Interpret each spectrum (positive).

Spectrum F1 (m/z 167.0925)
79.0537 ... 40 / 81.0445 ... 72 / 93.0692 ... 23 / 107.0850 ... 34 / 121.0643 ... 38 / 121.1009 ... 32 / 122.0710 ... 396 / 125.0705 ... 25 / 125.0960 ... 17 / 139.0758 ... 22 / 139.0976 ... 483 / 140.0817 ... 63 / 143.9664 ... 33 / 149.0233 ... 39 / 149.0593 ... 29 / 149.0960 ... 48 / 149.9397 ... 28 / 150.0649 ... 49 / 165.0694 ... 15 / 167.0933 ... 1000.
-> Likely formula C7H10N4O ([M+H]+, ion C7H11N4O+). Likely class: Diazines. RT 38 s.
Annotated peaks: m/z 81.0445 C4H5N2+ (C3H6N2O lost); m/z 122.0710 C6H8N3+ (CH3NO lost); m/z 125.0705 C6H9N2O+ (CH2N2 lost); m/z 139.0976 C6H11N4+ (CO lost); m/z 140.0817 C6H10N3O+ (HCN lost); m/z 150.0649 C7H8N3O+ (NH3 lost); m/z 167.0933 C7H11N4O+ precursor
Structure candidates for C7H10N4O [M+H]+, most likely first: 4-amino-5-formamidomethyl-2-methylpyrimidine, Cc1ncc(CNC=O)c(N)n1 (0.49); none of these (0.51)

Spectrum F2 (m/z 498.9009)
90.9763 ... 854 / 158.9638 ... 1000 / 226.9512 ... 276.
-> Likely salt cluster ion: C7H3O10F6Na6+. RT 42 s.

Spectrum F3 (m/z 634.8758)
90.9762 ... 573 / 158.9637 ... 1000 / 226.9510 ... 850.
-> Likely inorganic or metal-containing ion. RT 42 s.

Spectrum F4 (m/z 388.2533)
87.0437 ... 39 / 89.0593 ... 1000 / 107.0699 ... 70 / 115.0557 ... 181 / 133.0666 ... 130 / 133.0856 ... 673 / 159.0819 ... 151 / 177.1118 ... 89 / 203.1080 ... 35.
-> [M+NH4]+ of C16H34O9, probably Octaethylene glycol, OCCOCCOCCOCCOCCOCCOCCOCCO. RT 50 s.
Annotated peaks: m/z 89.0593 C4H9O2+ (*CCOCCO); m/z 107.0699 C4H11O3+ (*OCCOCCO); m/z 133.0856 C6H13O3+ (*CCOCCOCCO); m/z 177.1118 C8H17O4+ (*CCOCCOCCOCCO)
Structure candidates for C16H34O9 [M+NH4]+, most likely first: Octaethylene glycol, OCCOCCOCCOCCOCCOCCOCCOCCO (0.89); none of these (0.11)

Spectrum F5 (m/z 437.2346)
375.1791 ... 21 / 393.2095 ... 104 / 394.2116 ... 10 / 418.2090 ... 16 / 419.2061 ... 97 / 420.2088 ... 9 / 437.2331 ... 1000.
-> Tentatively Nonaethylene glycol, OCCOCCOCCOCCOCCOCCOCCOCCOCCO or a related isomer (C18H38O10, [M+Na]+). RT 53 s.

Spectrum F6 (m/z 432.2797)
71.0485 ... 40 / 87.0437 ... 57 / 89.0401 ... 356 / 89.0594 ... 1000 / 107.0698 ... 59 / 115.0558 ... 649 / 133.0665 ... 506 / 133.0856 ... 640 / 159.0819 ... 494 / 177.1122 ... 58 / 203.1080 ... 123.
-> [M+NH4]+ of C18H38O10, probably Nonaethylene glycol, OCCOCCOCCOCCOCCOCCOCCOCCOCCO. RT 54 s.

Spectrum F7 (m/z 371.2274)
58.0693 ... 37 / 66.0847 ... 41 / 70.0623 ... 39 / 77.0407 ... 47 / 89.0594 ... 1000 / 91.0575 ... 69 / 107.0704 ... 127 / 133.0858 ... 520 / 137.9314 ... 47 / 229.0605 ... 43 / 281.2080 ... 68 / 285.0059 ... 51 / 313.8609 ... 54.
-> [M+H]+ of C16H34O9, probably Octaethylene glycol, OCCOCCOCCOCCOCCOCCOCCOCCO. A better scan would help confirm this. RT 59 s.
Annotated peaks: m/z 89.0594 C4H9O2+ (*CCOCCO); m/z 107.0704 C4H11O3+ (*OCCOCCO); m/z 133.0858 C6H13O3+ (*CCOCCOCCO)
Structure candidates for C16H34O9 [M+H]+, most likely first: Octaethylene glycol, OCCOCCOCCOCCOCCOCCOCCOCCO (0.81); none of these (0.19)

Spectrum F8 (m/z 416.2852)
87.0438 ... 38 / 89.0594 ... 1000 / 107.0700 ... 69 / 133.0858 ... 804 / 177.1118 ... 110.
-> Likely formula C18H38O9 ([M+NH4]+, ion C18H42NO9+). RT 72 s.
Annotated peaks: m/z 89.0594 C4H9O2+; m/z 107.0700 C4H11O3+; m/z 133.0858 C6H13O3+; m/z 177.1118 C8H17O4+
Structure candidates for C18H38O9 [M+NH4]+, most likely first: 3,6,9,12,15,18,21,24-octaoxahexacosan-1-ol, CCOCCOCCOCCOCCOCCOCCOCCOCCO (0.41); none of these (0.59)

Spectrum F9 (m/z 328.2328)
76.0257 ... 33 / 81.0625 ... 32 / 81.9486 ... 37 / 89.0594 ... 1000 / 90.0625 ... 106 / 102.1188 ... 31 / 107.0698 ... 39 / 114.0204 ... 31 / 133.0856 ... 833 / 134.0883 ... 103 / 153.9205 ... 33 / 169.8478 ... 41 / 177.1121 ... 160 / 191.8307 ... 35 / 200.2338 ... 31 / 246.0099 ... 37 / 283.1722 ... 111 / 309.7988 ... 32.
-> [M+NH4]+ of C14H30O7; best candidate, uncertain: CCOCCOCCOCCOCCOCCOCCO. Likely class: Organooxygen compounds. A better scan would help confirm this. RT 87 s.
Annotated peaks: m/z 89.0594 C4H9O2+; m/z 133.0856 C6H13O3+ (C8H21NO4 lost); m/z 177.1121 C8H17O4+ (C6H17NO3 lost)
Structure candidates for C14H30O7 [M+NH4]+, most likely first: CCOCCOCCOCCOCCOCCOCCO (0.53); none of these (0.47)

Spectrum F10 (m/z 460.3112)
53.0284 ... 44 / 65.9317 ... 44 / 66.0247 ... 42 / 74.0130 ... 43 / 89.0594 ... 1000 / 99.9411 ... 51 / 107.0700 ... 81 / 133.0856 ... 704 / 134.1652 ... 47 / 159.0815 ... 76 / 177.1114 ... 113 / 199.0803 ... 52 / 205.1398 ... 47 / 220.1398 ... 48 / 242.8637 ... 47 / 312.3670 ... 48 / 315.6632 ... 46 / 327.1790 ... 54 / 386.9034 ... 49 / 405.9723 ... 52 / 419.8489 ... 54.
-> Likely formula C20H42O10 ([M+NH4]+, ion C20H46NO10+). A better scan would help confirm this. RT 90 s.
Annotated peaks: m/z 89.0594 C4H9O2+; m/z 107.0700 C4H11O3+; m/z 133.0856 C6H13O3+; m/z 177.1114 C8H17O4+; m/z 199.0803 C6H15O7+
Structure candidates for C20H42O10 [M+NH4]+, most likely first: PEG-10EO, CCOCCOCCOCCOCCOCCOCCOCCOCCOCCO (0.44); none of these (0.56)

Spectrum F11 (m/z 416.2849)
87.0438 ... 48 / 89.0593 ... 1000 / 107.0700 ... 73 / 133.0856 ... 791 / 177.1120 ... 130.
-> Likely formula C18H38O9 ([M+NH4]+, ion C18H42NO9+). Likely class: Organooxygen compounds. RT 102 s.
Annotated peaks: m/z 87.0438 C4H7O2+; m/z 89.0593 C4H9O2+; m/z 107.0700 C4H11O3+; m/z 133.0856 C6H13O3+; m/z 177.1120 C8H17O4+
Structure candidates for C18H38O9 [M+NH4]+, most likely first: 3,6,9,12,15,18,21,24-octaoxahexacosan-1-ol, CCOCCOCCOCCOCCOCCOCCOCCOCCO (0.41); none of these (0.59)

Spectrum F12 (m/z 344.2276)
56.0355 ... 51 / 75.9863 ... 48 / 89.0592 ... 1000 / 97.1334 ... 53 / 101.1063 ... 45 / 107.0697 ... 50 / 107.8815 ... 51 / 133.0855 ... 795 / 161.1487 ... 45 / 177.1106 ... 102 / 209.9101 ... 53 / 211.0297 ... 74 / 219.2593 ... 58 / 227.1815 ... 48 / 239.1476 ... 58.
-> [M+NH4]+ of C14H30O8, probably heptaethylene glycol, OCCOCCOCCOCCOCCOCCOCCO. Likely class: Organooxygen compounds. A better scan would help confirm this. RT 108 s.
Annotated peaks: m/z 89.0592 C4H9O2+ (*CCOCCO); m/z 107.0697 C4H11O3+ (*OCCOCCO); m/z 133.0855 C6H13O3+ (*CCOCCOCCO); m/z 239.1476 C10H23O6+ (*OCCOCCOCCOCCOCCO)
Structure candidates for C14H30O8 [M+NH4]+, most likely first: heptaethylene glycol, OCCOCCOCCOCCOCCOCCOCCO (0.86); none of these (0.14)

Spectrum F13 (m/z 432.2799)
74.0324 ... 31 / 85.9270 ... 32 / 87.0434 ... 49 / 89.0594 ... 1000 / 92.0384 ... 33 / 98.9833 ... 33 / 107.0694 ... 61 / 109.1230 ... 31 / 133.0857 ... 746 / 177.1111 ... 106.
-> [M+NH4]+ of C18H38O10, probably Nonaethylene glycol, OCCOCCOCCOCCOCCOCCOCCOCCOCCO. Likely class: Organooxygen compounds. RT 111 s.
Annotated peaks: m/z 87.0434 C4H7O2+; m/z 89.0594 C4H9O2+ (*CCOCCO); m/z 107.0694 C4H11O3+ (*OCCOCCO); m/z 133.0857 C6H13O3+ (*CCOCCOCCO); m/z 177.1111 C8H17O4+ (*CCOCCOCCOCCO)
Structure candidates for C18H38O10 [M+NH4]+, most likely first: Nonaethylene glycol, OCCOCCOCCOCCOCCOCCOCCOCCOCCO (0.86); none of these (0.14)

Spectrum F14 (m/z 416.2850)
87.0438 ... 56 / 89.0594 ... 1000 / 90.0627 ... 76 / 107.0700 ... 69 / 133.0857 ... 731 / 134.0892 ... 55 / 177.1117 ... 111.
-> Likely formula C18H38O9 ([M+NH4]+, ion C18H42NO9+). Likely class: Organooxygen compounds. RT 222 s.
Annotated peaks: m/z 87.0438 C4H7O2+; m/z 89.0594 C4H9O2+; m/z 107.0700 C4H11O3+; m/z 133.0857 C6H13O3+; m/z 177.1117 C8H17O4+
Structure candidates for C18H38O9 [M+NH4]+, most likely first: 3,6,9,12,15,18,21,24-octaoxahexacosan-1-ol, CCOCCOCCOCCOCCOCCOCCOCCOCCO (0.41); none of these (0.59)

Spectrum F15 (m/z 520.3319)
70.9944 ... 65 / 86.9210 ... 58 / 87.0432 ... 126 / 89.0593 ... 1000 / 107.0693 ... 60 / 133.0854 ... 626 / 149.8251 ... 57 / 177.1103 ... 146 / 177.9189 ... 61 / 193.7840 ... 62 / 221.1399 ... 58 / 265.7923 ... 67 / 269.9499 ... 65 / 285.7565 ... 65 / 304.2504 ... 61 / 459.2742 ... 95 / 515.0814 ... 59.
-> [M+NH4]+ of C22H46O12; best candidate, uncertain: undecaethylene glycol, OCCOCCOCCOCCOCCOCCOCCOCCOCCOCCOCCO. This ion alone may not settle the call. RT 323 s.
Annotated peaks: m/z 87.0432 C4H7O2+; m/z 89.0593 C4H9O2+; m/z 107.0693 C4H11O3+; m/z 133.0854 C6H13O3+

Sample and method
Acquired on: Q Exactive
Run type: blank
Title: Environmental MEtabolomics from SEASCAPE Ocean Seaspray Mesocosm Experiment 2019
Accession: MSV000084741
